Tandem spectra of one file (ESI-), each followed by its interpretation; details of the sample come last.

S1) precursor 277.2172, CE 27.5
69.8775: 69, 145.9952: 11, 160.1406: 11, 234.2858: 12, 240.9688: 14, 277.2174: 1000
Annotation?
Ion formula probably C18H29O2-.

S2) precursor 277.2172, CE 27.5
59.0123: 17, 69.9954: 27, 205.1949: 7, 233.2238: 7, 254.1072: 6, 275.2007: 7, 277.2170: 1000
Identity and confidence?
The ion is C18H29O2-.

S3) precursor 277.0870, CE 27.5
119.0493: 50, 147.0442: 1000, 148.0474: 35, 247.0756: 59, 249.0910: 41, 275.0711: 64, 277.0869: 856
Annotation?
Likely formula C18H14O3 ([M-H]-, ion C18H13O3-).

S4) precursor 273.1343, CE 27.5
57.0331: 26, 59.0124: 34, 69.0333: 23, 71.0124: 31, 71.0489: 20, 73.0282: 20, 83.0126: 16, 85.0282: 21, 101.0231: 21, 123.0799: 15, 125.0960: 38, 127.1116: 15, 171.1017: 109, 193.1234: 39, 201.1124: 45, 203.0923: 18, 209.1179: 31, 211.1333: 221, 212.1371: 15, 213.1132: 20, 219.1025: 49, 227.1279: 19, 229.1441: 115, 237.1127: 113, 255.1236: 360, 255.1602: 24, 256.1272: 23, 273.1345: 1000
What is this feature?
Mass differences fit H2O to 255.1236, 2 H2O to 237.1127, CO2 to 229.1441, 3 H2O to 219.1025.

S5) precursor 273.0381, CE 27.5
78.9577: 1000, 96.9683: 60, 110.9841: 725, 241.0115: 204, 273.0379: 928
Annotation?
Likely formula C7H15O9P ([M-H]-, ion C7H14O9P-).

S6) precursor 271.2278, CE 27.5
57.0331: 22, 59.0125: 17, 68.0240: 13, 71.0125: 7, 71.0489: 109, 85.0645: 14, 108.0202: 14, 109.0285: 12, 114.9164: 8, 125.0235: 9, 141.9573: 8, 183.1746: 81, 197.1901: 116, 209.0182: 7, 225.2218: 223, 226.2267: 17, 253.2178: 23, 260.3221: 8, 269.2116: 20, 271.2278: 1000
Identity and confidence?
Ion formula probably C16H31O3-. This spectrum alone may not be enough to confirm it.

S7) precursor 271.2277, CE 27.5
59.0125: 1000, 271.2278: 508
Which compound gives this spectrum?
The ion is C16H31O3-.

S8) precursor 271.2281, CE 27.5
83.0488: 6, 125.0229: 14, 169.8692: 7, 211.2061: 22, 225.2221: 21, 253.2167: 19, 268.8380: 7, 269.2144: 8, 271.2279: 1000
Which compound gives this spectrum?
Ion formula probably C16H31O3-. This spectrum alone may not be enough to confirm it.

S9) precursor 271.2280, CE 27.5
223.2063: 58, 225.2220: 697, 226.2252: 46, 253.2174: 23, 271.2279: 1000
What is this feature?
The ion is C16H31O3-.

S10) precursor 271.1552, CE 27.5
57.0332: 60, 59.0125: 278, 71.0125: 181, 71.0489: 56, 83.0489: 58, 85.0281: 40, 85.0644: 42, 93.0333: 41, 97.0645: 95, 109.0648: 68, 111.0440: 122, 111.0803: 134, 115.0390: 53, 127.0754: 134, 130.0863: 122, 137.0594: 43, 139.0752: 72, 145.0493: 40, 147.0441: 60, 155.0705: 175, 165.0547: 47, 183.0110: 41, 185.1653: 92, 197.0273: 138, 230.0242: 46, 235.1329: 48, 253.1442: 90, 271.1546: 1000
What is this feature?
Ion formula probably C14H23O5-.

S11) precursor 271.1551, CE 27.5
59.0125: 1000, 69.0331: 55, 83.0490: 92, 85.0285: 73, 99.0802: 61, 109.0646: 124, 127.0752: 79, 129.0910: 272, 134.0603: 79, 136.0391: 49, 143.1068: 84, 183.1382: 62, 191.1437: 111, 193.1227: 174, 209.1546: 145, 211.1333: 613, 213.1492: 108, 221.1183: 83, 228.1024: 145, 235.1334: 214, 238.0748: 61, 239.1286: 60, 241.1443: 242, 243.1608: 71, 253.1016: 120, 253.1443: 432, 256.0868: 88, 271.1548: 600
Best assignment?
The ion is C14H23O5-.

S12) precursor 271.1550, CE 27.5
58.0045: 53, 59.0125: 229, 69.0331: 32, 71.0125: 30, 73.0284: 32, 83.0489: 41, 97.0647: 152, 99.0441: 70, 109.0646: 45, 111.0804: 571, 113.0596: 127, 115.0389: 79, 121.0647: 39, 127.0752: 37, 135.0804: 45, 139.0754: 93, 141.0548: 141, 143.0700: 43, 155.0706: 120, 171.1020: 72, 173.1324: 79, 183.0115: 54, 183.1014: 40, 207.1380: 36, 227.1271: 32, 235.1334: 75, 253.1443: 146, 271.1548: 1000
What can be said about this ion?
Mass differences fit H2O to 253.1443, 2 H2O to 235.1334.

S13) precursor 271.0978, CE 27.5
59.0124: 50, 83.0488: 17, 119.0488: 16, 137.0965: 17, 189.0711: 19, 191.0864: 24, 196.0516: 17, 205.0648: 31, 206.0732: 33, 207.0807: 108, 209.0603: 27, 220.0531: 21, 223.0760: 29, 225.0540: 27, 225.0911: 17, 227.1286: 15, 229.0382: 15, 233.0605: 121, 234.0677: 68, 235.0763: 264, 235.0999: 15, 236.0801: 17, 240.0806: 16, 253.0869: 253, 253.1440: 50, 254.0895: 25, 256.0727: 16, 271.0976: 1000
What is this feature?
The ion is C16H15O4-.

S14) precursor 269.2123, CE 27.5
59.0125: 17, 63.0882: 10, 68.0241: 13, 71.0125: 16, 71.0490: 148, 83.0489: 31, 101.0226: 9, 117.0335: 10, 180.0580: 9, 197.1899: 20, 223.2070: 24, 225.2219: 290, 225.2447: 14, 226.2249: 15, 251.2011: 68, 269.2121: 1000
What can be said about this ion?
Ion formula probably C16H29O3-. This spectrum alone may not be enough to confirm it.

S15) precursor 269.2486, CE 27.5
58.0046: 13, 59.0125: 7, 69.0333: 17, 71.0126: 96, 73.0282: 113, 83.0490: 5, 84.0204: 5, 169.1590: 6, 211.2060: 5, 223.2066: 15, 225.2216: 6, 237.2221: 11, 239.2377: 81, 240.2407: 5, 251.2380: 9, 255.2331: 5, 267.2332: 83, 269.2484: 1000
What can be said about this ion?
Ion formula probably C17H33O2-. This spectrum alone may not be enough to confirm it.

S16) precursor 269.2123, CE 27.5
59.0125: 30, 62.9629: 27, 71.0126: 19, 76.0590: 15, 83.0491: 19, 135.9625: 13, 163.0390: 23, 197.1908: 15 <C13H25O- (loss of C3H4O2)>, 223.2064: 183 <C15H27O- (loss of CH2O2)>, 224.2123: 18, 225.2225: 18 <C15H29O- (loss of CO2)>, 241.2158: 19, 251.2019: 36 <C16H27O2- (loss of H2O)>, 269.2123: 1000 <C16H29O3- (precursor)>
Identity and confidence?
Ion formula probably C16H29O3-. This spectrum alone may not be enough to confirm it.

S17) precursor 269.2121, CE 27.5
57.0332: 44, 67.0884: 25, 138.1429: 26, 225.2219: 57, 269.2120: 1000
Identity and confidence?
The ion is C16H29O3-.

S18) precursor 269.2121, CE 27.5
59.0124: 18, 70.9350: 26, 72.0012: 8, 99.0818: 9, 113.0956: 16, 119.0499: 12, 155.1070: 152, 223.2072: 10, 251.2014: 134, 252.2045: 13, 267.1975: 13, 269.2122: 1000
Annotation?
Mass differences fit H2O to 251.2014. Low-mass fragments fit 99.0818 C6H11O-.

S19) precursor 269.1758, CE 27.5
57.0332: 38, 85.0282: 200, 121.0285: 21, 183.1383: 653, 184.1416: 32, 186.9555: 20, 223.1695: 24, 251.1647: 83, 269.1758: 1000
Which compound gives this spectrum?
The ion is C15H25O4-.

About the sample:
Organism listed for the study: Cucurbita moschata
Mass spectrometer: Q Exactive
Data set: Reference metabolome of Cucurbita moschata, several tissues, redundant spectra removed
